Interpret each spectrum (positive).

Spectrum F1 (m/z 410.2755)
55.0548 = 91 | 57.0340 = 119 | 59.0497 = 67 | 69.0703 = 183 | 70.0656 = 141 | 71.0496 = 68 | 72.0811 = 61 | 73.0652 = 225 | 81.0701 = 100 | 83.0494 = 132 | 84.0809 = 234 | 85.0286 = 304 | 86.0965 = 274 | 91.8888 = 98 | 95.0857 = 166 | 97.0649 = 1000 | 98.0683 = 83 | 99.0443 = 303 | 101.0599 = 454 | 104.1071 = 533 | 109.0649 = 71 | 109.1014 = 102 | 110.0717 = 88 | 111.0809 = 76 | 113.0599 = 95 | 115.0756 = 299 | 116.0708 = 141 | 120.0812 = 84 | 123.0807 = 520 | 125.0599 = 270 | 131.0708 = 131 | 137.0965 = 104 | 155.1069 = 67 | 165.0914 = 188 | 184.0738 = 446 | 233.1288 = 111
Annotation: Candidate ion formulas, none certain: C19H40NO8+ (score 0.85, explains 100%). Under C19H40NO8+: peaks explained: 165.0914 C10H13O2+, 155.1069 C9H15O2+, 137.0965 C9H13O+, 131.0708 C6H11O3+, 125.0599 C7H9O2+, 123.0807 C8H11O+, 115.0756 C6H11O2+, 113.0599 C6H9O2+, 111.0809 C7H11O+, 109.1014 C8H13+, 109.0649 C7H9O+, 101.0599 C5H9O2+, 99.0443 C5H7O2+, 97.0649 C6H9O+, 95.0857 C7H11+, 85.0286 C4H5O2+, 83.0494 C5H7O+, 81.0701 C6H9+, 73.0652 C4H9O+, 71.0496 C4H7O+, 69.0703 C5H9+, 59.0497 C3H7O+, 57.0340 C3H5O+, 55.0548 C4H7+. RT = 154 s

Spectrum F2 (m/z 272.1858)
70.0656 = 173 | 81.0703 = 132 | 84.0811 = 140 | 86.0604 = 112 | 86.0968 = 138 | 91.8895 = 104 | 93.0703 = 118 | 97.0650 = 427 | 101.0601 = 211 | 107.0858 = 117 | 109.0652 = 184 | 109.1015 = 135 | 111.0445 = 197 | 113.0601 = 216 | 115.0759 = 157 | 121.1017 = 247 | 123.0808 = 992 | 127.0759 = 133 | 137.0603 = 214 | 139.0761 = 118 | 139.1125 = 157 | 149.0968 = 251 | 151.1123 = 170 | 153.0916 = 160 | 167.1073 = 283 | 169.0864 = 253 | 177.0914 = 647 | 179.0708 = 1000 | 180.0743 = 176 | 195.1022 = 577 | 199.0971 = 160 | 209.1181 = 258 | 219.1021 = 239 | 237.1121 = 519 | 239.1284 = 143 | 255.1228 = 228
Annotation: C14H26NO4+; most likely C14H22O4 as [M+NH4]+. No structure assigned. This scan alone may not settle the call. Estimated probability 0.79. RT = 155 s.
Peak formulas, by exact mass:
- 81.0703 C6H9+ (loss of C8H17NO4)
- 93.0703 C7H9+ (loss of C7H17NO4)
- 97.0650 C6H9O+ (loss of C8H17NO3)
- 101.0601 C5H9O2+ (loss of C9H17NO2)
- 107.0858 C8H11+ (loss of C6H15NO4)
- 109.0652 C7H9O+ (loss of C7H17NO3)
- 109.1015 C8H13+ (loss of C6H13NO4)
- 111.0445 C6H7O2+ (loss of C8H19NO2)
- 113.0601 C6H9O2+ (loss of C8H17NO2)
- 115.0759 C6H11O2+ (loss of C8H15NO2)
- 121.1017 C9H13+ (loss of C5H13NO4)
- 123.0808 C8H11O+ (loss of C6H15NO3)
- 127.0759 C7H11O2+ (loss of C7H15NO2)
- 137.0603 C8H9O2+ (loss of C6H17NO2)
- 139.0761 C8H11O2+ (loss of C6H15NO2)
- 139.1125 C9H15O+ (loss of C5H11NO3)
- 149.0968 C10H13O+ (loss of C4H13NO3)
- 151.1123 C10H15O+ (loss of C4H11NO3)
- 153.0916 C9H13O2+ (loss of C5H13NO2)
- 167.1073 C10H15O2+ (loss of C4H11NO2)
- 169.0864 C9H13O3+ (loss of C5H13NO)
- 177.0914 C11H13O2+ (loss of C3H13NO2)
- 195.1022 C11H15O3+ (loss of C3H11NO)
- 199.0971 C10H15O4+ (loss of C4H11N)
- 209.1181 C12H17O3+ (loss of C2H9NO)

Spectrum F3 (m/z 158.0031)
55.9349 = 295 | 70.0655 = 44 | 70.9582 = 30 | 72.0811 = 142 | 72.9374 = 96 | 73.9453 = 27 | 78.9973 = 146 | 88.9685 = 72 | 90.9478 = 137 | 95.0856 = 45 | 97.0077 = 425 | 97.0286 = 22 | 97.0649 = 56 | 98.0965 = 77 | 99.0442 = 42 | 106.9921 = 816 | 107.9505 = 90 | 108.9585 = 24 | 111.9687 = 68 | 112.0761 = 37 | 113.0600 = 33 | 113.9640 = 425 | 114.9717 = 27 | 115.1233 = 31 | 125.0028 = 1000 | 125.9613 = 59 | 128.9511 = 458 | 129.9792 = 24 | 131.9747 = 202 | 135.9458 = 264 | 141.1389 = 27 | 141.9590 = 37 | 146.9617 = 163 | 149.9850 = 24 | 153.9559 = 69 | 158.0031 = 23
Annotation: Probably not a sample metabolite as such: iron adduct ion, FeC5H10O2+. This scan alone may not settle the call. Estimated probability 0.95. RT = 156 s

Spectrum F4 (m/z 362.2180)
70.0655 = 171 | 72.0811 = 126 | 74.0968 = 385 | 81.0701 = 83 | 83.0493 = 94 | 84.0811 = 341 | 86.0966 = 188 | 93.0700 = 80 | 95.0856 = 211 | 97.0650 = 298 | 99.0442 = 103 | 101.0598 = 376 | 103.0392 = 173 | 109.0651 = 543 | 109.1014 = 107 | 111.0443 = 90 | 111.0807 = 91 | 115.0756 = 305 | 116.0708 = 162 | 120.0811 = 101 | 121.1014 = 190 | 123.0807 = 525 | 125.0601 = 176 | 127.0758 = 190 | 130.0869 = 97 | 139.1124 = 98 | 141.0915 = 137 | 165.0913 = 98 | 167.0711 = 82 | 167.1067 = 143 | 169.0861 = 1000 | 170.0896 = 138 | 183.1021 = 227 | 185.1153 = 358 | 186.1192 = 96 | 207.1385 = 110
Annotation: Ion formula probably C17H32NO7+. Estimated probability 0.80. RT = 157 s.
Peak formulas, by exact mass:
- 81.0701 C6H9+
- 83.0493 C5H7O+
- 93.0700 C7H9+
- 95.0856 C7H11+
- 97.0650 C6H9O+
- 99.0442 C5H7O2+
- 101.0598 C5H9O2+
- 103.0392 C4H7O3+
- 109.0651 C7H9O+
- 109.1014 C8H13+
- 111.0443 C6H7O2+
- 111.0807 C7H11O+
- 115.0756 C6H11O2+
- 121.1014 C9H13+
- 123.0807 C8H11O+
- 125.0601 C7H9O2+
- 127.0758 C7H11O2+
- 139.1124 C9H15O+
- 141.0915 C8H13O2+
- 165.0913 C10H13O2+ (loss of C7H19NO5)
- 167.0711 C9H11O3+ (loss of C8H21NO4)
- 167.1067 C10H15O2+ (loss of C7H17NO5)
- 169.0861 C9H13O3+ (loss of C8H19NO4)
- 183.1021 C10H15O3+ (loss of C7H17NO4)

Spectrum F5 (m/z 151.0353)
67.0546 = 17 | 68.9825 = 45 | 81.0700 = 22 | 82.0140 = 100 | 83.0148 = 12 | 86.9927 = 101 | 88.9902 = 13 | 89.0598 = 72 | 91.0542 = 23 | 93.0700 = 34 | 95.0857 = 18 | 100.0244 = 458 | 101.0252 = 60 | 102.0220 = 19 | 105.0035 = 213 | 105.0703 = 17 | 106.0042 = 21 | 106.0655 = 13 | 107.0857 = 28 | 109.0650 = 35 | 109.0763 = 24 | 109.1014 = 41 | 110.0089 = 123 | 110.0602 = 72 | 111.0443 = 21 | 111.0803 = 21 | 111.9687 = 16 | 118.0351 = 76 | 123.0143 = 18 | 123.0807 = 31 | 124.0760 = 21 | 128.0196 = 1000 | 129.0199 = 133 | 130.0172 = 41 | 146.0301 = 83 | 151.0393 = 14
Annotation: Probably not a sample metabolite as such: magnesium adduct ion, MgC5H7N2O2+. Estimated probability 0.79. RT = 157 s

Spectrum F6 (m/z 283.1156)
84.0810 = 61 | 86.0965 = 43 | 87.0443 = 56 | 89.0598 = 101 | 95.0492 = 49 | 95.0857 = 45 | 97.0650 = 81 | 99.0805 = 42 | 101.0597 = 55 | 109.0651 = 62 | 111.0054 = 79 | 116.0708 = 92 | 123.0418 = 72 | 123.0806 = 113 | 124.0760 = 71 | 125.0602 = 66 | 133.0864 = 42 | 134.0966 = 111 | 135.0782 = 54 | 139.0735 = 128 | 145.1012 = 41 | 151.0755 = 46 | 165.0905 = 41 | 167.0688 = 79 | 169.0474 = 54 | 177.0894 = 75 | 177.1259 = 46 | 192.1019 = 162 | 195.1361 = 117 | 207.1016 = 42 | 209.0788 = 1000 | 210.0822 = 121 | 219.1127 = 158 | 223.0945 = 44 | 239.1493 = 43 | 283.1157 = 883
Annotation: Ion formula probably C12H20NaO6+. Estimated probability 0.86. RT = 158 s.
Peak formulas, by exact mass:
- 87.0443 C4H7O2+ (loss of C8H13NaO4)
- 89.0598 C4H9O2+ (loss of C8H11NaO4)
- 95.0492 C6H7O+ (loss of C6H13NaO5)
- 95.0857 C7H11+ (loss of C5H9NaO6)
- 97.0650 C6H9O+ (loss of C6H11NaO5)
- 99.0805 C6H11O+ (loss of C6H9NaO5)
- 101.0597 C5H9O2+ (loss of C7H11NaO4)
- 109.0651 C7H9O+ (loss of C5H11NaO5)
- 111.0054 C3H4NaO3+ (loss of C9H16O3)
- 123.0418 C5H8NaO2+ (loss of C7H12O4)
- 123.0806 C8H11O+ (loss of C4H9NaO5)
- 125.0602 C7H9O2+ (loss of C5H11NaO4)
- 133.0864 C6H13O3+ (loss of C6H7NaO3)
- 135.0782 C7H12NaO+ (loss of C5H8O5)
- 139.0735 C6H12NaO2+ (loss of C6H8O4)
- 145.1012 C11H13+ (loss of CH7NaO6)
- 151.0755 C9H11O2+ (loss of C3H9NaO4)
- 165.0905 C10H13O2+ (loss of C2H7NaO4)
- 167.0688 C7H12NaO3+ (loss of C5H8O3)
- 169.0474 C6H10NaO4+ (loss of C6H10O2)
- 177.0894 C9H14NaO2+ (loss of C3H6O4)
- 177.1259 C10H18NaO+ (loss of C2H2O5)
- 195.1361 C10H20NaO2+ (loss of C2O4)
- 207.1016 C12H15O3+ (loss of H5NaO3)
- 209.0788 C9H14NaO4+ (loss of C3H6O2)
- 223.0945 C10H16NaO4+ (loss of C2H4O2)
- 283.1157 C12H20NaO6+ precursor
Candidates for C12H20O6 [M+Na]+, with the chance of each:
- 1,2,3-tripropanoylglycerol, CCC(=O)OCC(COC(=O)CC)OC(=O)CC 0.47
- 1-[2,3-bis(2-oxopropoxy)propoxy]propan-2-one, CC(=O)COCC(COCC(C)=O)OCC(C)=O 0.06
- other 0.47

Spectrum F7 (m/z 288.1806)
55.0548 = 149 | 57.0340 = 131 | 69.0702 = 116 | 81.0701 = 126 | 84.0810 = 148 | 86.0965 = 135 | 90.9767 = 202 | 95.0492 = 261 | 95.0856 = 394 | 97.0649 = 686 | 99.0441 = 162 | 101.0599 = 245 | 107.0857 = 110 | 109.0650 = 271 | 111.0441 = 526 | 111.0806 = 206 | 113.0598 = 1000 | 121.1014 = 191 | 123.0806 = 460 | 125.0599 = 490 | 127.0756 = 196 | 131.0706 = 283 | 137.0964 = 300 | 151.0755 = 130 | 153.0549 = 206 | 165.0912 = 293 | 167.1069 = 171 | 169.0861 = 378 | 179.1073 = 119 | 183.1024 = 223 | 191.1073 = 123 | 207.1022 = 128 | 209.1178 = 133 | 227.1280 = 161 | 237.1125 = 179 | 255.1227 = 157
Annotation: C14H26NO5+; most likely C14H22O5 as [M+NH4]+. No structure assigned. Estimated probability 0.76. RT = 159 s.
Peak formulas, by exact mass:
- 55.0548 C4H7+
- 57.0340 C3H5O+
- 69.0702 C5H9+
- 81.0701 C6H9+
- 95.0492 C6H7O+ (loss of C8H19NO4)
- 95.0856 C7H11+ (loss of C7H15NO5)
- 97.0649 C6H9O+ (loss of C8H17NO4)
- 99.0441 C5H7O2+ (loss of C9H19NO3)
- 101.0599 C5H9O2+ (loss of C9H17NO3)
- 107.0857 C8H11+ (loss of C6H15NO5)
- 109.0650 C7H9O+ (loss of C7H17NO4)
- 111.0441 C6H7O2+ (loss of C8H19NO3)
- 111.0806 C7H11O+ (loss of C7H15NO4)
- 113.0598 C6H9O2+ (loss of C8H17NO3)
- 121.1014 C9H13+ (loss of C5H13NO5)
- 123.0806 C8H11O+ (loss of C6H15NO4)
- 125.0599 C7H9O2+ (loss of C7H17NO3)
- 127.0756 C7H11O2+ (loss of C7H15NO3)
- 131.0706 C6H11O3+ (loss of C8H15NO2)
- 137.0964 C9H13O+ (loss of C5H13NO4)
- 151.0755 C9H11O2+ (loss of C5H15NO3)
- 153.0549 C8H9O3+ (loss of C6H17NO2)
- 167.1069 C10H15O2+ (loss of C4H11NO3)
- 169.0861 C9H13O3+ (loss of C5H13NO2)
- 179.1073 C11H15O2+ (loss of C3H11NO3)
- 183.1024 C10H15O3+ (loss of C4H11NO2)
- 191.1073 C12H15O2+ (loss of C2H11NO3)
- 207.1022 C12H15O3+ (loss of C2H11NO2)
- 209.1178 C12H17O3+ (loss of C2H9NO2)
- 227.1280 C12H19O4+ (loss of C2H7NO)

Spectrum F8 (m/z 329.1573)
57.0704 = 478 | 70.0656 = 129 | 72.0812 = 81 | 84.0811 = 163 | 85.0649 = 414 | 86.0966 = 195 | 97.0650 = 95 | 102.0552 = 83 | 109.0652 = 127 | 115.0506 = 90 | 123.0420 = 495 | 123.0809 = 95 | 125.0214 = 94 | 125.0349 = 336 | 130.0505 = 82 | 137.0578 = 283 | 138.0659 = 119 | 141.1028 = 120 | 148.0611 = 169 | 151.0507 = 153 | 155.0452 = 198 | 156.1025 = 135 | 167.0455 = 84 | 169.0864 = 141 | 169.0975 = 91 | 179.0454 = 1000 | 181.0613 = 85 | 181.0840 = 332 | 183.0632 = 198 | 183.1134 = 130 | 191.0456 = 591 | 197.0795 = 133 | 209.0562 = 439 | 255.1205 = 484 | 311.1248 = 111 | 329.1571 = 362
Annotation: Fragments with one fitting formula: 169.0975 C8H13N2O2+, 156.1025 C8H14NO2+, 155.0452 C6H7N2O3+, 141.1028 C7H13N2O+, 138.0659 C6H8N3O+, 130.0505 C5H8NO3+, 125.0349 C5H5N2O2+, 123.0809 C8H11O+, 115.0506 C4H7N2O2+, 109.0652 C7H9O+, 102.0552 C4H8NO2+, 97.0650 C6H9O+, 86.0966 C5H12N+, 85.0649 C5H9O+, 84.0811 C5H10N+, 72.0812 C4H10N+, 70.0656 C4H8N+, 57.0704 C4H9+. RT = 160 s

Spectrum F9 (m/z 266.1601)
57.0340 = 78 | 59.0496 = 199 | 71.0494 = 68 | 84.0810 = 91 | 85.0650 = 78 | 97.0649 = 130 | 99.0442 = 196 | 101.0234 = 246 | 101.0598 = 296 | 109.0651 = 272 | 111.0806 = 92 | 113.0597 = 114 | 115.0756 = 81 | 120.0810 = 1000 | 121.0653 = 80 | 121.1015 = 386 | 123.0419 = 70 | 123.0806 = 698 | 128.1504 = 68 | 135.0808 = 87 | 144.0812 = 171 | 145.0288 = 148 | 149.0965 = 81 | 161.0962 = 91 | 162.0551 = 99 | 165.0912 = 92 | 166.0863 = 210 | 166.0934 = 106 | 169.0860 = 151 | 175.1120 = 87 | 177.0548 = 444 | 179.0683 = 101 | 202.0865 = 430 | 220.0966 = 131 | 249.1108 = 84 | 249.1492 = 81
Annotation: Ion formula probably C11H24NO6+. Estimated probability 0.59. RT = 161 s.
Peak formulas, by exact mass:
- 57.0340 C3H5O+
- 59.0496 C3H7O+
- 71.0494 C4H7O+ (loss of C7H17NO5)
- 84.0810 C5H10N+ (loss of C6H14O6)
- 85.0650 C5H9O+ (loss of C6H15NO5)
- 97.0649 C6H9O+ (loss of C5H15NO5)
- 99.0442 C5H7O2+ (loss of C6H17NO4)
- 101.0234 C4H5O3+ (loss of C7H19NO3)
- 101.0598 C5H9O2+ (loss of C6H15NO4)
- 109.0651 C7H9O+ (loss of C4H15NO5)
- 111.0806 C7H11O+ (loss of C4H13NO5)
- 113.0597 C6H9O2+ (loss of C5H15NO4)
- 115.0756 C6H11O2+ (loss of C5H13NO4)
- 120.0810 C8H10N+ (loss of C3H14O6)
- 121.0653 C8H9O+ (loss of C3H15NO5)
- 121.1015 C9H13+ (loss of C2H11NO6)
- 123.0806 C8H11O+ (loss of C3H13NO5)
- 135.0808 C9H11O+ (loss of C2H13NO5)
- 144.0812 C10H10N+ (loss of CH14O6)
- 149.0965 C10H13O+ (loss of CH11NO5)
- 165.0912 C10H13O2+ (loss of CH11NO4)
- 166.0863 C9H12NO2+ (loss of C2H12O4)
- 169.0860 C9H13O3+ (loss of C2H11NO3)

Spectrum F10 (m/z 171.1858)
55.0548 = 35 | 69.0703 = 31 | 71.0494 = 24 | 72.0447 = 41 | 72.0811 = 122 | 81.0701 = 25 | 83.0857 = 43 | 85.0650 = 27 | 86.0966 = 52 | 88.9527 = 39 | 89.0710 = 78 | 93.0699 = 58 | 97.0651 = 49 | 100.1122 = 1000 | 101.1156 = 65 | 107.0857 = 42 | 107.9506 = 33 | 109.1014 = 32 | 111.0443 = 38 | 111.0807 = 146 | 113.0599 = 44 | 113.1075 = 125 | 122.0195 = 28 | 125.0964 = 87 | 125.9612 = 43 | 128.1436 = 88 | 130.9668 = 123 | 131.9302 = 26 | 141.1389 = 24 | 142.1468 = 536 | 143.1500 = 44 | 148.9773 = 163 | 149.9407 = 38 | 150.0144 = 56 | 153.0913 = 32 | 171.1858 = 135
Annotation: C10H23N2+; most likely C10H22N2 as [M+H]+. No structure assigned. Estimated probability 0.87. RT = 162 s.
Peak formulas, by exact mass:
- 72.0811 C4H10N+ (loss of C6H13N)
- 83.0857 C6H11+ (loss of C4H12N2)
- 86.0966 C5H12N+ (loss of C5H11N)
- 93.0699 C7H9+ (loss of C3H14N2)
- 100.1122 C6H14N+ (loss of C4H9N)
- 113.1075 C6H13N2+ (loss of C4H10)
- 128.1436 C8H18N+ (loss of C2H5N)
- 171.1858 C10H23N2+ precursor
Candidates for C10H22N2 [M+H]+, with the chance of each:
- N,N,N',N'-tetraethylethene-1,2-diamine, CCN(C=CN(CC)CC)CC 0.17
- other 0.83

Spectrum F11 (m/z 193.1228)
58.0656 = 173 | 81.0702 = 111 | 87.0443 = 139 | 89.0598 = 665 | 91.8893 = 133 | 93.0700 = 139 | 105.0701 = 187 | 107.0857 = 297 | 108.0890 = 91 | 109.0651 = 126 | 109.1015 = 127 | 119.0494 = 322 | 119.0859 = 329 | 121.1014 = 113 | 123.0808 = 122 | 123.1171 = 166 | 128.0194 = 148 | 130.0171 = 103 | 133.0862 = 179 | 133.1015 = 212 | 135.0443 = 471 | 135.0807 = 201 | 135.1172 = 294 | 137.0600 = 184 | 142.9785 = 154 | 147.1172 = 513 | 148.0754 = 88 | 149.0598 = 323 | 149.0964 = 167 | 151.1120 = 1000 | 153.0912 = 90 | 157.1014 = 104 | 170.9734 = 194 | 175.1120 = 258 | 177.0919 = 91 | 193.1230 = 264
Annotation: C12H17O2+; most likely C12H16O2 as [M+H]+. No structure assigned. Estimated probability 0.78. RT = 164 s.
Peak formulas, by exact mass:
- 81.0702 C6H9+ (loss of C6H8O2)
- 87.0443 C4H7O2+ (loss of C8H10)
- 93.0700 C7H9+ (loss of C5H8O2)
- 105.0701 C8H9+ (loss of C4H8O2)
- 107.0857 C8H11+ (loss of C4H6O2)
- 109.0651 C7H9O+ (loss of C5H8O)
- 109.1015 C8H13+ (loss of C4H4O2)
- 119.0494 C8H7O+ (loss of C4H10O)
- 119.0859 C9H11+ (loss of C3H6O2)
- 121.1014 C9H13+ (loss of C3H4O2)
- 123.0808 C8H11O+ (loss of C4H6O)
- 123.1171 C9H15+ (loss of C3H2O2)
- 133.1015 C10H13+ (loss of C2H4O2)
- 135.0443 C8H7O2+ (loss of C4H10)
- 135.0807 C9H11O+ (loss of C3H6O)
- 135.1172 C10H15+ (loss of C2H2O2)
- 137.0600 C8H9O2+ (loss of C4H8)
- 147.1172 C11H15+ (loss of CH2O2)
- 149.0598 C9H9O2+ (loss of C3H8)
- 149.0964 C10H13O+ (loss of C2H4O)
- 151.1120 C10H15O+ (loss of C2H2O)
- 153.0912 C9H13O2+ (loss of C3H4)
- 157.1014 C12H13+ (loss of 2 H2O)
- 175.1120 C12H15O+ (loss of H2O)
- 177.0919 C11H13O2+ (loss of CH4)
- 193.1230 C12H17O2+ precursor

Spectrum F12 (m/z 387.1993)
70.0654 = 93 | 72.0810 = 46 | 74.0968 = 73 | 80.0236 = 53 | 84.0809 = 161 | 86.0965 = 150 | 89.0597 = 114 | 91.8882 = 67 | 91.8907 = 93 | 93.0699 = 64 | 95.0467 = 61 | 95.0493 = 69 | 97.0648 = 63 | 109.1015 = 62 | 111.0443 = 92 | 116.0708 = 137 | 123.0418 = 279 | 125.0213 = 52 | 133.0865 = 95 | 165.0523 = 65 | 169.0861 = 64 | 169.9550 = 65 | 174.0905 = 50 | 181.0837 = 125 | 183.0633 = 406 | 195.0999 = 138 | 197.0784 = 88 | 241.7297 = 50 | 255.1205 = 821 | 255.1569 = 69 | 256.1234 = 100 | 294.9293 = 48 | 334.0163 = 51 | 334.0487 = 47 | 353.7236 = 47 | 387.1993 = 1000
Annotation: Fragments with one fitting formula: 133.0865 C6H13O3+, 116.0708 C5H10NO2+, 111.0443 C6H7O2+, 109.1015 C8H13+, 97.0648 C6H9O+, 95.0493 C6H7O+, 93.0699 C7H9+, 89.0597 C4H9O2+, 86.0965 C5H12N+, 84.0809 C5H10N+, 74.0968 C4H12N+, 72.0810 C4H10N+, 70.0654 C4H8N+. RT = 164 s

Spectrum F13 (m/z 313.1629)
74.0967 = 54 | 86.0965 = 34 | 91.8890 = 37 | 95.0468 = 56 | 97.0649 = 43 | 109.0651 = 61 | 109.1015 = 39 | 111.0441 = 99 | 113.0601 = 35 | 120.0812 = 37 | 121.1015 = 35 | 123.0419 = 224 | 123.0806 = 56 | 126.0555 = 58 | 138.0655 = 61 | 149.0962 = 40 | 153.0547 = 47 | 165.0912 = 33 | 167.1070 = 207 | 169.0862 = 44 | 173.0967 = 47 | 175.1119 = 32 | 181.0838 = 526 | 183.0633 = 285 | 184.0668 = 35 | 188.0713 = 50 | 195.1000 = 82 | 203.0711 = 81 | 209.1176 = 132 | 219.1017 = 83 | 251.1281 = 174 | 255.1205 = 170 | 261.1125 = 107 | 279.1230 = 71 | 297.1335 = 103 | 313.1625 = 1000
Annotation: Ion formula probably C14H26NaO6+. Estimated probability 0.61. RT = 165 s.
Peak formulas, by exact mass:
- 95.0468 C4H8NaO+
- 97.0649 C6H9O+
- 109.0651 C7H9O+
- 109.1015 C8H13+
- 111.0441 C6H7O2+
- 113.0601 C6H9O2+
- 121.1015 C9H13+ (loss of C5H13NaO6)
- 123.0419 C5H8NaO2+ (loss of C9H18O4)
- 123.0806 C8H11O+ (loss of C6H15NaO5)
- 149.0962 C10H13O+ (loss of C4H13NaO5)
- 153.0547 C8H9O3+ (loss of C6H17NaO3)
- 165.0912 C10H13O2+ (loss of C4H13NaO4)
- 167.1070 C10H15O2+ (loss of C4H11NaO4)
- 169.0862 C9H13O3+ (loss of C5H13NaO3)
- 173.0967 C12H13O+ (loss of C2H13NaO5)
- 175.1119 C12H15O+ (loss of C2H11NaO5)
- 181.0838 C8H14NaO3+ (loss of C6H12O3)
- 183.0633 C7H12NaO4+ (loss of C7H14O2)
- 195.1000 C9H16NaO3+ (loss of C5H10O3)
- 209.1176 C12H17O3+ (loss of C2H9NaO3)
- 255.1205 C11H20NaO5+ (loss of C3H6O)
- 313.1625 C14H26NaO6+ precursor

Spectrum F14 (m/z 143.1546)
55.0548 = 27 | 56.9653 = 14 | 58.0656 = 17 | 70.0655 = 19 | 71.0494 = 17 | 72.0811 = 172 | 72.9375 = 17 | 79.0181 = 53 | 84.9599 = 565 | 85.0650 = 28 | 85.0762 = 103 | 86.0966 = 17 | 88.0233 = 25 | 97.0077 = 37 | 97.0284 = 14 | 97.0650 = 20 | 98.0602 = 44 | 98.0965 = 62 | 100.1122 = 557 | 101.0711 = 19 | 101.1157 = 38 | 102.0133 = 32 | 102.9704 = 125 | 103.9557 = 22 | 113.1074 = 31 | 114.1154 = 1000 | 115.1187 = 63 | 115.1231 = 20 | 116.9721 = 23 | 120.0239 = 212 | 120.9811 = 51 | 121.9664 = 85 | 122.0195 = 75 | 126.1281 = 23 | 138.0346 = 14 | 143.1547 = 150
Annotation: C8H19N2+; most likely C8H18N2 as [M+H]+. No structure assigned. Estimated probability 0.74. RT = 168 s.
Peak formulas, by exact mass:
- 72.0811 C4H10N+ (loss of C4H9N)
- 85.0762 C4H9N2+ (loss of C4H10)
- 98.0965 C6H12N+ (loss of C2H7N)
- 100.1122 C6H14N+ (loss of C2H5N)
- 143.1547 C8H19N2+ precursor

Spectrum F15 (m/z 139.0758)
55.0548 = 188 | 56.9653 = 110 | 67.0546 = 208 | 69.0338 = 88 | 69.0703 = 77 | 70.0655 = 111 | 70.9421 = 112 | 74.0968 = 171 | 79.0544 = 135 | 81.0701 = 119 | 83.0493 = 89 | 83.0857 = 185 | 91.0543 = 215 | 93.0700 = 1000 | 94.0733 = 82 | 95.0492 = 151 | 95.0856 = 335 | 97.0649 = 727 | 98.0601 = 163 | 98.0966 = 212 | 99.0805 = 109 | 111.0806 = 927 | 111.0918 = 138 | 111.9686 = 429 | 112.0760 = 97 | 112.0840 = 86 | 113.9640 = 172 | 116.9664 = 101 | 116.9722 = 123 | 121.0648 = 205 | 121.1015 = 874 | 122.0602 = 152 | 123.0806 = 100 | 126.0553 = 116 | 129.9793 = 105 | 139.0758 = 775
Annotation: Neutral losses: CO to 111.0806, C2H2O to 97.0649, CO2 to 95.0856, CH2O2 to 93.0700. Fragments with one fitting formula: 123.0806 C8H11O+, 121.0648 C8H9O+, 111.0806 C7H11O+, 99.0805 C6H11O+, 98.0601 C5H8NO+, 97.0649 C6H9O+, 95.0856 C7H11+, 95.0492 C6H7O+, 93.0700 C7H9+, 91.0543 C7H7+, 83.0857 C6H11+, 83.0493 C5H7O+, 81.0701 C6H9+, 79.0544 C6H7+, 74.0968 C4H12N+, 70.0655 C4H8N+, 69.0703 C5H9+, 69.0338 C4H5O+, 67.0546 C5H7+, 55.0548 C4H7+. RT = 168 s

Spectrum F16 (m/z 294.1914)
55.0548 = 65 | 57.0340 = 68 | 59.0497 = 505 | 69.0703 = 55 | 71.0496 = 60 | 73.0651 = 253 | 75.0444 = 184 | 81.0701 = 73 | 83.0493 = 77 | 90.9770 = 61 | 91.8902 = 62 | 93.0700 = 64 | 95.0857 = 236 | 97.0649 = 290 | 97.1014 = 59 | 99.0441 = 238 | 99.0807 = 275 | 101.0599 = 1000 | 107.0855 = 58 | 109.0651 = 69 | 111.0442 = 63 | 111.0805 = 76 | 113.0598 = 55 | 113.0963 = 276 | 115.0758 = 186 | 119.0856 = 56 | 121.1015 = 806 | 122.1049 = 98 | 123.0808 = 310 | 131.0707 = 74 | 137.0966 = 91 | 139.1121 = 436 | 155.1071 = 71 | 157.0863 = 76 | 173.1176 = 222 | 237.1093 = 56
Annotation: C13H28NO6+; most likely C13H24O6 as [M+NH4]+. No structure assigned. Estimated probability 0.84. RT = 169 s.
Peak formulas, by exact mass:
- 55.0548 C4H7+
- 57.0340 C3H5O+
- 59.0497 C3H7O+
- 69.0703 C5H9+
- 71.0496 C4H7O+
- 73.0651 C4H9O+
- 75.0444 C3H7O2+
- 81.0701 C6H9+
- 83.0493 C5H7O+
- 93.0700 C7H9+
- 95.0857 C7H11+ (loss of C6H17NO6)
- 97.0649 C6H9O+ (loss of C7H19NO5)
- 97.1014 C7H13+ (loss of C6H15NO6)
- 99.0441 C5H7O2+ (loss of C8H21NO4)
- 99.0807 C6H11O+ (loss of C7H17NO5)
- 101.0599 C5H9O2+ (loss of C8H19NO4)
- 107.0855 C8H11+ (loss of C5H17NO6)
- 109.0651 C7H9O+ (loss of C6H19NO5)
- 111.0442 C6H7O2+ (loss of C7H21NO4)
- 111.0805 C7H11O+ (loss of C6H17NO5)
- 113.0598 C6H9O2+ (loss of C7H19NO4)
- 113.0963 C7H13O+ (loss of C6H15NO5)
- 115.0758 C6H11O2+ (loss of C7H17NO4)
- 119.0856 C9H11+ (loss of C4H17NO6)
- 121.1015 C9H13+ (loss of C4H15NO6)
- 123.0808 C8H11O+ (loss of C5H17NO5)
- 131.0707 C6H11O3+ (loss of C7H17NO3)
- 137.0966 C9H13O+ (loss of C4H15NO5)
- 139.1121 C9H15O+ (loss of C4H13NO5)
- 155.1071 C9H15O2+ (loss of C4H13NO4)
- 157.0863 C8H13O3+ (loss of C5H15NO3)
- 173.1176 C9H17O3+ (loss of C4H11NO3)

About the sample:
Source: Mus musculus
Acquired on: Q Exactive
Preparation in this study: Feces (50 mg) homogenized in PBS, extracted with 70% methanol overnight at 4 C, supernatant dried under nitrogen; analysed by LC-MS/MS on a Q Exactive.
Run details: material: feces; treatment: mono-colonized with Bacteroides vulgatus
Study: Mono-Colonized GF Reporter Mice
Tags: Germ-free, Mouse
